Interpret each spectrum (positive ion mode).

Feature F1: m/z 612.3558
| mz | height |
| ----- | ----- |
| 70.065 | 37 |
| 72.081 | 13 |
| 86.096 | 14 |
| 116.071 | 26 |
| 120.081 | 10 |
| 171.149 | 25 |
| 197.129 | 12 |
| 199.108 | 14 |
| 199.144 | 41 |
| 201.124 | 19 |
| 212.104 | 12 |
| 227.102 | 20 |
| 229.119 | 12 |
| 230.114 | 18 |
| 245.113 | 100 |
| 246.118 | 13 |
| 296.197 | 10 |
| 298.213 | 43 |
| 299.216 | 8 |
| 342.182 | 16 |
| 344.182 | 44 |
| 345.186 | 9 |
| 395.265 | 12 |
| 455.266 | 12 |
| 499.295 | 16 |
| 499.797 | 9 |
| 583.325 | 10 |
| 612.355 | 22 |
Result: By mass alone: 171.149 C9H19N2O+, 116.071 C5H10NO2+, 86.096 C5H12N+, 72.081 C4H10N+, 70.065 C4H8N+. Often a marker: 70.065 (proline immonium); isomers are possible. RT = 400 s

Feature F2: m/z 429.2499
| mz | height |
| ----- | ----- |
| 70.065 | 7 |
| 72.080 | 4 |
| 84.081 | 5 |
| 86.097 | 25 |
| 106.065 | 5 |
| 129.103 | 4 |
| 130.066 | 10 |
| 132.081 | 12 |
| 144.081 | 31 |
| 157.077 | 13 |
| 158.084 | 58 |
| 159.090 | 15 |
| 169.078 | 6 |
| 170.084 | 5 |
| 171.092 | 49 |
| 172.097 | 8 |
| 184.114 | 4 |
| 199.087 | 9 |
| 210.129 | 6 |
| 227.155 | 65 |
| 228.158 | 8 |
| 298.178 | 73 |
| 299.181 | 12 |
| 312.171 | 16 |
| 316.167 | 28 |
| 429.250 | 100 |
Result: Ion C23H33N4O4+, likely [M+H]+ of C23H32N4O4; structure open. RT = 405 s.
Peak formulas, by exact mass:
  429.250: C23H33N4O4+ (precursor)
  312.171: C18H22N3O2+
  298.178: C17H22N4O+•
  227.155: C15H19N2+
  199.087: C12H11N2O+
  171.092: C11H11N2+
  158.084: C10H10N2+•
  157.077: C10H9N2+
  144.081: C10H10N+
  132.081: C9H10N+
  130.066: C9H8N+
  129.103: C6H13N2O+
  106.065: C7H8N+
  86.097: C5H12N+
  84.081: C5H10N+
  72.080: C4H10N+
  70.065: C4H8N+

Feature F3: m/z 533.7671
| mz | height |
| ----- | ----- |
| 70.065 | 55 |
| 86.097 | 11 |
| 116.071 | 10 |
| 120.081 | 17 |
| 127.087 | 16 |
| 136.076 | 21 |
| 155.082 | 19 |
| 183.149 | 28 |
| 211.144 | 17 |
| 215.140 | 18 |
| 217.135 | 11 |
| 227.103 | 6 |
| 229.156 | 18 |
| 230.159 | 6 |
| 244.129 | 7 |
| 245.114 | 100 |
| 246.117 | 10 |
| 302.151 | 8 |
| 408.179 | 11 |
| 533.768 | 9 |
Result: By mass alone: 136.076 C8H10NO+, 127.087 C6H11N2O+, 116.071 C5H10NO2+, 86.097 C5H12N+, 70.065 C4H8N+. Often a marker: 136.076 (tyrosine immonium), 70.065 (proline immonium); isomers are possible. RT = 405 s

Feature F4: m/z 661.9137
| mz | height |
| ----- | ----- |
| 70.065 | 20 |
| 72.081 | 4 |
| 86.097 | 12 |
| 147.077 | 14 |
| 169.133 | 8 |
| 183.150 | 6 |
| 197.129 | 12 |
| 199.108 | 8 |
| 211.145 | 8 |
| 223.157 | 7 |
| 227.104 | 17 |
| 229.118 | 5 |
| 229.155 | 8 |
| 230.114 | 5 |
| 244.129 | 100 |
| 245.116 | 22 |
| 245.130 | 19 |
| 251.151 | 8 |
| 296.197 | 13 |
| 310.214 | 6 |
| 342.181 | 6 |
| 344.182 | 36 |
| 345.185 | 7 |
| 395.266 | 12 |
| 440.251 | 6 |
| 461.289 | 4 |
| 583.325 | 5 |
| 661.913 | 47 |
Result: By mass alone: 169.133 C9H17N2O+, 86.097 C5H12N+, 70.065 C4H8N+. Often a marker: 70.065 (proline immonium); isomers are possible. RT = 408 s

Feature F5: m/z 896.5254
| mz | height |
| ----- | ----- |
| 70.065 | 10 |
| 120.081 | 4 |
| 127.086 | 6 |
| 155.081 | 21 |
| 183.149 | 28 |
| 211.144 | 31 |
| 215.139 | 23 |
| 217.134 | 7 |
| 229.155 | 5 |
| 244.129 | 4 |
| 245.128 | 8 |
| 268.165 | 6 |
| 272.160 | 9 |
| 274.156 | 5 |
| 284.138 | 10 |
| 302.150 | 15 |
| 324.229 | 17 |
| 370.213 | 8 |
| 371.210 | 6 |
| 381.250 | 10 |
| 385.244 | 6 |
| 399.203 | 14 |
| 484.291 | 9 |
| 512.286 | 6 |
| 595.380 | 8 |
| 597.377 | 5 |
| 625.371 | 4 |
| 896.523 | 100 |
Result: By mass alone: 155.081 C7H11N2O2+, 127.086 C6H11N2O+, 70.065 C4H8N+. Often a marker: 70.065 (proline immonium); isomers are possible. RT = 408 s

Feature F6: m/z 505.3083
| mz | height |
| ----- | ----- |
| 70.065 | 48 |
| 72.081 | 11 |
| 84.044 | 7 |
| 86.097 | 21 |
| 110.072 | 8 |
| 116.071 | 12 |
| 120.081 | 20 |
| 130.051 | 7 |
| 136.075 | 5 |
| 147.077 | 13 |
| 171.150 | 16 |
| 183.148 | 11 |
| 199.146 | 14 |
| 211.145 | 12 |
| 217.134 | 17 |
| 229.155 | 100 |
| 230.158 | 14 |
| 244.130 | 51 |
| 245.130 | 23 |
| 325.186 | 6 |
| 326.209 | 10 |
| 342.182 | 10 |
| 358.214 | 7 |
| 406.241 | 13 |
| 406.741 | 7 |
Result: By mass alone: 171.150 C9H19N2O+, 147.077 C5H11N2O3+, 116.071 C5H10NO2+, 86.097 C5H12N+, 84.044 C4H6NO+, 70.065 C4H8N+. Often a marker: 86.097 (leucine or isoleucine immonium), 70.065 (proline immonium); isomers are possible. RT = 403 s

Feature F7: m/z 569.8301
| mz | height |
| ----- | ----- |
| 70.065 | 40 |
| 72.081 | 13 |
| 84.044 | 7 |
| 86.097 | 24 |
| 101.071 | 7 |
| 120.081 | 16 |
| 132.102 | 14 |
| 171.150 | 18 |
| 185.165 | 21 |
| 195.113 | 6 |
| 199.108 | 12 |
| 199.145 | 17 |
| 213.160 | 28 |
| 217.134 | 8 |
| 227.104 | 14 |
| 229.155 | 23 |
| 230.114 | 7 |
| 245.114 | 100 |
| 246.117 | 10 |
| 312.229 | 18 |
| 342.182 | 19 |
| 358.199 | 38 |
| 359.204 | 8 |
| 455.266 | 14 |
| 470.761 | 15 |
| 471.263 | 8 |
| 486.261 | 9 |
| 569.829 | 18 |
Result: By mass alone: 171.150 C9H19N2O+, 132.102 C6H14NO2+, 101.071 C4H9N2O+, 86.097 C5H12N+, 84.044 C4H6NO+, 72.081 C4H10N+, 70.065 C4H8N+. Often a marker: 86.097 (leucine or isoleucine immonium), 70.065 (proline immonium); isomers are possible. RT = 408 s

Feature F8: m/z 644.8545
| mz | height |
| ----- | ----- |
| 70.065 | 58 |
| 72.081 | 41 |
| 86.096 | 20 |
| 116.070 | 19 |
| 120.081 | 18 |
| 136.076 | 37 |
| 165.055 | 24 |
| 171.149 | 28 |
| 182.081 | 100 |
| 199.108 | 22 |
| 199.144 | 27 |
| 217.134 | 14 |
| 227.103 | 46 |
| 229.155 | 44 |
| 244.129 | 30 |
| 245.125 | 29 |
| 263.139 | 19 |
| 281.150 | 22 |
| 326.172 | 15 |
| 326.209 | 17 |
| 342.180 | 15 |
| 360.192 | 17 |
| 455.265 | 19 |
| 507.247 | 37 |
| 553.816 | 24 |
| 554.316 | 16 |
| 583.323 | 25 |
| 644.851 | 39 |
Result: By mass alone: 136.076 C8H10NO+, 116.070 C5H10NO2+, 86.096 C5H12N+, 72.081 C4H10N+, 70.065 C4H8N+. Often a marker: 136.076 (tyrosine immonium), 86.096 (leucine or isoleucine immonium), 70.065 (proline immonium); isomers are possible. RT = 398 s

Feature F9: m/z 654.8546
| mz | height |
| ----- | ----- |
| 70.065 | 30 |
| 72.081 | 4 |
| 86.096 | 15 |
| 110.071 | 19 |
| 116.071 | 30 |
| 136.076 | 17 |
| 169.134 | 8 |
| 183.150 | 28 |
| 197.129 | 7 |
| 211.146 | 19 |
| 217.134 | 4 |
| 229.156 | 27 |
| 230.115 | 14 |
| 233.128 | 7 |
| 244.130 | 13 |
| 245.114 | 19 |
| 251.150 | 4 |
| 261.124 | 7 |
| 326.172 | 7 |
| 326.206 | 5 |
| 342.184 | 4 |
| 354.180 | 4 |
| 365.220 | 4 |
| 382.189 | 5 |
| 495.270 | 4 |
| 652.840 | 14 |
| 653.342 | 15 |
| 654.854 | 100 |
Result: By mass alone: 136.076 C8H10NO+, 116.071 C5H10NO2+, 110.071 C5H8N3+, 86.096 C5H12N+, 72.081 C4H10N+, 70.065 C4H8N+. Often a marker: 136.076 (tyrosine immonium), 110.071 (histidine immonium), 86.096 (leucine or isoleucine immonium); isomers are possible. RT = 403 s

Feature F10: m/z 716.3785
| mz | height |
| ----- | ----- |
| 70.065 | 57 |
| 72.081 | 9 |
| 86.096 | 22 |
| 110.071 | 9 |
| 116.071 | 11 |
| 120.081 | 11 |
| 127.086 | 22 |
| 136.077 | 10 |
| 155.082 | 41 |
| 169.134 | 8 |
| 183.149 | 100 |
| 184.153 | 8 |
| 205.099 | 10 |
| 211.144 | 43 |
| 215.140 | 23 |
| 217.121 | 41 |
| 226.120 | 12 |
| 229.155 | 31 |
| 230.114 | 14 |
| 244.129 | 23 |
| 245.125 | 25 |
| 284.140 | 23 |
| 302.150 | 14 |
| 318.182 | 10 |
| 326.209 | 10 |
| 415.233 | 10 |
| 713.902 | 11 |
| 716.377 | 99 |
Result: By mass alone: 169.134 C9H17N2O+, 127.086 C6H11N2O+, 116.071 C5H10NO2+, 110.071 C5H8N3+, 86.096 C5H12N+, 72.081 C4H10N+, 70.065 C4H8N+. Often a marker: 86.096 (leucine or isoleucine immonium), 70.065 (proline immonium); isomers are possible. RT = 403 s

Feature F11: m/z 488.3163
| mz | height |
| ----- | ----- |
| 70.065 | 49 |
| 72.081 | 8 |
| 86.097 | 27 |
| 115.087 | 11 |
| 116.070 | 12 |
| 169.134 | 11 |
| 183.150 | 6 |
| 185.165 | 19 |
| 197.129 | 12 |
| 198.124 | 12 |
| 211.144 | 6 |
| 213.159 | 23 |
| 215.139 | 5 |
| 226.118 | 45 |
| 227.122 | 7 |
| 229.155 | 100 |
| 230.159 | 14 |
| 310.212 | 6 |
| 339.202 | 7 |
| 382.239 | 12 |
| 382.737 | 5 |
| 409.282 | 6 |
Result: By mass alone: 169.134 C9H17N2O+, 116.070 C5H10NO2+, 115.087 C5H11N2O+, 86.097 C5H12N+, 72.081 C4H10N+, 70.065 C4H8N+. Often a marker: 86.097 (leucine or isoleucine immonium), 70.065 (proline immonium); isomers are possible. RT = 402 s

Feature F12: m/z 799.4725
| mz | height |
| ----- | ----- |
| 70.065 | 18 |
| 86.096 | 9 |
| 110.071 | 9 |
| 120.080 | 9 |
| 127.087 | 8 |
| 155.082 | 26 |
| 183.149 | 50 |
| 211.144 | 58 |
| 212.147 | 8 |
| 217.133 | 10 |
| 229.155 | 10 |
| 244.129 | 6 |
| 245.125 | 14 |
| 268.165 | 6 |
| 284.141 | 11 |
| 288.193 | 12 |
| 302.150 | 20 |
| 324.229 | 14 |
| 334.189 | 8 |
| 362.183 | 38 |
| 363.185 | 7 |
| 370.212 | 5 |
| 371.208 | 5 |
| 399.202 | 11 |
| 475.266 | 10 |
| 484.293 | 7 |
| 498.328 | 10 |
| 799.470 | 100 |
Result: Tentative composition C40H63N8O9+. RT = 398 s.
Peak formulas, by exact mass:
  799.470: C40H63N8O9+ (precursor)
  498.328: C24H44N5O6+
  484.293: C26H38N5O4+
  370.212: C21H28N3O3+
  362.183: C17H24N5O4+
  324.229: C17H30N3O3+
  302.150: C16H20N3O3+
  284.141: C18H20O3+•
  268.165: C13H22N3O3+
  244.129: C10H18N3O4+
  229.155: C11H21N2O3+
  217.133: C13H17N2O+
  211.144: C11H19N2O2+
  155.082: C7H11N2O2+
  127.087: C6H11N2O+
  110.071: C5H8N3+
  86.096: C5H12N+
  70.065: C4H8N+

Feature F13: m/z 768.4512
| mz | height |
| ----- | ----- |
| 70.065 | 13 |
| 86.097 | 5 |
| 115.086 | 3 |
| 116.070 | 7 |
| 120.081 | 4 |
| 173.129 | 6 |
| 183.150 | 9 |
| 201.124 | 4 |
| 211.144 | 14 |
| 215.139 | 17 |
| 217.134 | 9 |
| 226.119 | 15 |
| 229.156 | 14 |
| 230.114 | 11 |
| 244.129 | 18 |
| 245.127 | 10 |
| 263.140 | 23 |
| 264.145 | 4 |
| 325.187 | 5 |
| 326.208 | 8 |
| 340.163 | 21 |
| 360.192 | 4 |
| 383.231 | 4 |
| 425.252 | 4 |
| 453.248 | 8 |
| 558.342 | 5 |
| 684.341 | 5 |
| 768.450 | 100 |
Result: By mass alone: 173.129 C8H17N2O2+, 116.070 C5H10NO2+, 70.065 C4H8N+. Often a marker: 70.065 (proline immonium); isomers are possible. RT = 406 s

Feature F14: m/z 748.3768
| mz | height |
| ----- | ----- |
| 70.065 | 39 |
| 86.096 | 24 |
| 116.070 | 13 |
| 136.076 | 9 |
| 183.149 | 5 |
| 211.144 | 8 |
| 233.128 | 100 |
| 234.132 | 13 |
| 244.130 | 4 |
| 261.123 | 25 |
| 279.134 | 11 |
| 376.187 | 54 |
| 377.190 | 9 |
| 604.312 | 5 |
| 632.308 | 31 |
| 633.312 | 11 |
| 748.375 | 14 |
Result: Ion C39H51N6O9+, likely [M+H]+ of C39H50N6O9; structure open. What was isolated is the M+1 isotope of that ion. RT = 398 s

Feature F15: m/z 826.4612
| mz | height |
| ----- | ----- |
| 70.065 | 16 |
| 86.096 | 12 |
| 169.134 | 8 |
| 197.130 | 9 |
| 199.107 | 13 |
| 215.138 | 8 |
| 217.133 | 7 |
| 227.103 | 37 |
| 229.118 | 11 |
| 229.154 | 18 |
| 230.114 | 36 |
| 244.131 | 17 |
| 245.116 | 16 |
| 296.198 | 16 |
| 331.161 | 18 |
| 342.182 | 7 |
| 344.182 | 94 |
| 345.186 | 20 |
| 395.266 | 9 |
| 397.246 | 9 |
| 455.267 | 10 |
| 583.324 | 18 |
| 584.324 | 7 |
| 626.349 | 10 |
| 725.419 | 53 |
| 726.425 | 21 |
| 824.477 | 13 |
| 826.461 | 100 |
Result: By mass alone: 86.096 C5H12N+, 70.065 C4H8N+. Often a marker: 70.065 (proline immonium); isomers are possible. RT = 403 s

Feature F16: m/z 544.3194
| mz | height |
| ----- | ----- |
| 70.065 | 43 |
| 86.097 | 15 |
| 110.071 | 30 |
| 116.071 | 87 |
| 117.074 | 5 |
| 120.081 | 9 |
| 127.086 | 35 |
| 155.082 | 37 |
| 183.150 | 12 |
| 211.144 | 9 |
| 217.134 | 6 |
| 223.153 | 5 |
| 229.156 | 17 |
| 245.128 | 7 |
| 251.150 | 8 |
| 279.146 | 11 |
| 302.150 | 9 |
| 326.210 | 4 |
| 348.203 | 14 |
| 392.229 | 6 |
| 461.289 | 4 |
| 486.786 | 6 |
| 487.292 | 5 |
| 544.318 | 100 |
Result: By mass alone: 155.082 C7H11N2O2+, 127.086 C6H11N2O+, 116.071 C5H10NO2+, 110.071 C5H8N3+, 86.097 C5H12N+, 70.065 C4H8N+. Often a marker: 110.071 (histidine immonium), 86.097 (leucine or isoleucine immonium), 70.065 (proline immonium); isomers are possible. RT = 403 s

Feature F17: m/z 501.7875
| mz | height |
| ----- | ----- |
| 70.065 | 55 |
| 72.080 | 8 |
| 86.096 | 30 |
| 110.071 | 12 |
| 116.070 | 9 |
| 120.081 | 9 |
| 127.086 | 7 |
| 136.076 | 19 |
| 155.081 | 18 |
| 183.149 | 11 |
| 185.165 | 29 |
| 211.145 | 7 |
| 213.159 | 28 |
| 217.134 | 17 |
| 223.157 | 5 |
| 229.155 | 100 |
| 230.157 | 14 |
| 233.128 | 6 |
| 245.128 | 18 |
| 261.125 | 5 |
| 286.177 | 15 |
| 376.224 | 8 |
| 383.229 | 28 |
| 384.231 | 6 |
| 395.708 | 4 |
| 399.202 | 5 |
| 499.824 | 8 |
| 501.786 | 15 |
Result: By mass alone: 155.081 C7H11N2O2+, 136.076 C8H10NO+, 116.070 C5H10NO2+, 110.071 C5H8N3+, 86.096 C5H12N+, 72.080 C4H10N+, 70.065 C4H8N+. Often a marker: 136.076 (tyrosine immonium), 86.096 (leucine or isoleucine immonium), 70.065 (proline immonium); isomers are possible. RT = 399 s

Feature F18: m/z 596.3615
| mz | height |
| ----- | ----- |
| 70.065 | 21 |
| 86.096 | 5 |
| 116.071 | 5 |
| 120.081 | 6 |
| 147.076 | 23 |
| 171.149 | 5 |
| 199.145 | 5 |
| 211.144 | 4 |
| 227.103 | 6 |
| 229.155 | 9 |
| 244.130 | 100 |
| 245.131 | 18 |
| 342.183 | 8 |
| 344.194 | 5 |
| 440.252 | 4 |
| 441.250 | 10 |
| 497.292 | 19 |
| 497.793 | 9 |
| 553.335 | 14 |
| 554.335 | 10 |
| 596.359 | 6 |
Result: By mass alone: 171.149 C9H19N2O+, 147.076 C5H11N2O3+, 70.065 C4H8N+. Often a marker: 70.065 (proline immonium); isomers are possible. RT = 407 s

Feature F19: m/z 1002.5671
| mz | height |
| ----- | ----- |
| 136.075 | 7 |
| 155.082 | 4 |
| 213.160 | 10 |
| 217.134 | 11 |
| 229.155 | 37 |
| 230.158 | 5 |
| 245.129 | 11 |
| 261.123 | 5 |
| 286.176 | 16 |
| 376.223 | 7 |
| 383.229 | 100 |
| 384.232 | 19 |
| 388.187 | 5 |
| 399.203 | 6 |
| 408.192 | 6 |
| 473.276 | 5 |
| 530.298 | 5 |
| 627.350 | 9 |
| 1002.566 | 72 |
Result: Ion C52H76N9O11+, likely [M+H]+ of C52H75N9O11; structure open. RT = 406 s.
Peak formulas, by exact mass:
  261.123: C14H17N2O3+
  245.129: C14H17N2O2+
  229.155: C11H21N2O3+
  217.134: C13H17N2O+
  213.160: C11H21N2O2+
  155.082: C7H11N2O2+
  136.075: C8H10NO+

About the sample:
Mass spectrometer: impact
Run details: run type: blank
Study: Burkholderia trimethoprim LB
Keywords: Burkholderia, Trimethoprim
MassIVE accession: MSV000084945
